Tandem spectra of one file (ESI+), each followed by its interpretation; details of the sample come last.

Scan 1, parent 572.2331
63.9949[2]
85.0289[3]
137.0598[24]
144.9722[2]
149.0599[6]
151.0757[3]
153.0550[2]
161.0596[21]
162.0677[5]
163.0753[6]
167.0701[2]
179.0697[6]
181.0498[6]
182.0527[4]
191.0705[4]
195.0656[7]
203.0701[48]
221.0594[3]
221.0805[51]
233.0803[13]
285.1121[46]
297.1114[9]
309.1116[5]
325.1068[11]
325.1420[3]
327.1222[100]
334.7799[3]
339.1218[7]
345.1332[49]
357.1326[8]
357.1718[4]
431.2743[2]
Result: Likely formula C26H34O13 ([M+NH4]+, ion C26H38NO13+). It comes off at 3.9 min.
Annotated peaks: 345.1332: C19H21O6+; 309.1116: C19H17O4+; 297.1114: C18H17O4+; 285.1121: C17H17O4+; 233.0803: C13H13O4+; 221.0805: C12H13O4+; 203.0701: C12H11O3+; 195.0656: C10H11O4+; 181.0498: C9H9O4+; 179.0697: C10H11O3+; 163.0753: C10H11O2+; 161.0596: C10H9O2+; 149.0599: C9H9O2+; 137.0598: C8H9O2+

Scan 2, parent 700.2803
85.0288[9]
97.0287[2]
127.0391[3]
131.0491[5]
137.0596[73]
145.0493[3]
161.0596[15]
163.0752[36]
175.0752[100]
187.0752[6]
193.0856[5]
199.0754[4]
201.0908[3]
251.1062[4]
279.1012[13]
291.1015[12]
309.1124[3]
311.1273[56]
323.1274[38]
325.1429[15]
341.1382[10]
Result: Tentatively COc1cc(C2Oc3c(OC)cc(C=CCOC4OC(CO)C(O)C(O)C4O)cc3C2CO)ccc1OC1OC(CO)C(O)C(O)C1O or a related isomer (C32H42O16, [M+NH4]+). It comes off at 4.0 min.
Annotated peaks: 341.1382: C20H21O5+; 325.1429: C20H21O4+; 323.1274: C20H19O4+; 311.1273: C19H19O4+; 291.1015: C19H15O3+; 279.1012: C18H15O3+; 193.0856: C11H13O3+; 187.0752: C12H11O2+; 175.0752: C11H11O2+; 163.0752: C10H11O2+; 161.0596: C10H9O2+; 137.0596: C8H9O2+; 131.0491: C9H7O+; 85.0288: C4H5O2+

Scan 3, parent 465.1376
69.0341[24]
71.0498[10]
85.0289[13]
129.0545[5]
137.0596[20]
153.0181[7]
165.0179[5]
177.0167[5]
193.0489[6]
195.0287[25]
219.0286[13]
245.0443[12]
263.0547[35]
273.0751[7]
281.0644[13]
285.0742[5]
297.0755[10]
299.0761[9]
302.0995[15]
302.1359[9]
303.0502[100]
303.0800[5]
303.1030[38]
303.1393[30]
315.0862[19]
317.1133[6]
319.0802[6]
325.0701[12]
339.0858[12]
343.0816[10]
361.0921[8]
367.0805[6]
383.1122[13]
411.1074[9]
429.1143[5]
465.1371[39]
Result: Likely formula C22H24O11 ([M+H]+, ion C22H25O11+). A better scan would help confirm this. It comes off at 3.9 min.
Annotated peaks: 465.1371: C22H25O11+ (precursor); 411.1074: C22H19O8+ (loss of 3 H2O); 383.1122: C21H19O7+ (loss of CH6O4); 367.0805: C20H15O7+ (loss of C2H10O4); 361.0921: C18H17O8+; 343.0816: C18H15O7+; 339.0858: C19H15O6+; 319.0802: C16H15O7+; 315.0862: C17H15O6+; 303.1030: C20H15O3+; 303.0502: C15H11O7+; 302.0995: C13H18O8+•; 299.0761: C13H15O8+; 297.0755: C17H13O5+; 281.0644: C13H13O7+; 273.0751: C15H13O5+; 263.0547: C13H11O6+; 245.0443: C13H9O5+; 219.0286: C11H7O5+; 195.0287: C9H7O5+; 193.0489: C10H9O4+; 165.0179: C8H5O4+; 153.0181: C7H5O4+; 137.0596: C8H9O2+; 129.0545: C6H9O3+; 85.0289: C4H5O2+; 71.0498: C4H7O+; 69.0341: C4H5O+

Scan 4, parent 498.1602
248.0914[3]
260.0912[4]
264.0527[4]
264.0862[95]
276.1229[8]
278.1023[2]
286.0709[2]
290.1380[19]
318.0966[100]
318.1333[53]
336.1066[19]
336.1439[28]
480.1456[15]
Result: Likely formula C22H27NO12 ([M+H]+, ion C22H28NO12+). It comes off at 4.0 min.
Annotated peaks: 336.1439: C17H22NO6+; 336.1066: C16H18NO7+; 318.1333: C17H20NO5+; 318.0966: C16H16NO6+; 290.1380: C16H20NO4+; 276.1229: C15H18NO4+; 264.0862: C13H14NO5+

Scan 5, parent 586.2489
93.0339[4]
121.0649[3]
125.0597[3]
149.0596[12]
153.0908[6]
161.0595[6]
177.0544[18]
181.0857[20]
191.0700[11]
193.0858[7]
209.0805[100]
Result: Tentatively Citrusin B, COc1cc(C(O)C(CO)Oc2c(OC)cc(C=CCO)cc2OC)ccc1OC1OC(CO)C(O)C(O)C1O or a related isomer (C27H36O13, [M+NH4]+). It comes off at 4.1 min.
Annotated peaks: 209.0805: C11H13O4+; 193.0858: C11H13O3+; 191.0700: C11H11O3+; 181.0857: C10H13O3+; 177.0544: C10H9O3+; 161.0595: C10H9O2+; 153.0908: C9H13O2+; 149.0596: C9H9O2+; 93.0339: C6H5O+
Candidates for C27H36O13 [M+NH4]+, with the chance of each: Citrusin B, COc1cc(C(O)C(CO)Oc2c(OC)cc(C=CCO)cc2OC)ccc1OC1OC(CO)C(O)C(O)C1O 30%; Guaiacylglycerol beta-sinapyl ether 7-O-glucoside, COc1cc(C(OC2OC(CO)C(O)C(O)C2O)C(CO)Oc2c(OC)cc(C=CCO)cc2OC)ccc1O 11%; COc1cc(C(O)C(CO)Oc2c(OC)cc(C=CCOC3OC(CO)C(O)C(O)C3O)cc2OC)ccc1O 3%; other 56%

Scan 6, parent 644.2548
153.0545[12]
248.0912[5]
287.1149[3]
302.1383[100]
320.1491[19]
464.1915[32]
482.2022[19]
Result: Likely formula C29H41NO15 ([M+H]+, ion C29H42NO15+). It comes off at 4.0 min.
Annotated peaks: 482.2022: C23H32NO10+; 464.1915: C23H30NO9+; 320.1491: C17H22NO5+; 302.1383: C17H20NO4+; 248.0912: C13H14NO4+; 153.0545: C8H9O3+

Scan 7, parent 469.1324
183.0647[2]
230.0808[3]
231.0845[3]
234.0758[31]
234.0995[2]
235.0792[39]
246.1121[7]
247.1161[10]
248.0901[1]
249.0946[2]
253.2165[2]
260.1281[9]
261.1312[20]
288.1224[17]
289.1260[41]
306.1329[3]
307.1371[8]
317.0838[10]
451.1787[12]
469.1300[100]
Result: Ion formula C19H26NaO12+; adduct and structure open. A better scan would help confirm this. It comes off at 4.1 min.

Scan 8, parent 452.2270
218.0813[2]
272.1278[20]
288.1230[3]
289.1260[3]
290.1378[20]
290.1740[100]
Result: Best ion formula, uncertain: C23H34NO8+. A better scan would help confirm this. It comes off at 4.0 min.
Annotated peaks: 290.1740: C17H24NO3+; 290.1378: C16H20NO4+; 272.1278: C16H18NO3+

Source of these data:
Organism or sample type: Ptelea trifoliata
MS platform: Orbitrap Fusion
Setting: botanical garden, adult live plants
Material: flower
Dataset: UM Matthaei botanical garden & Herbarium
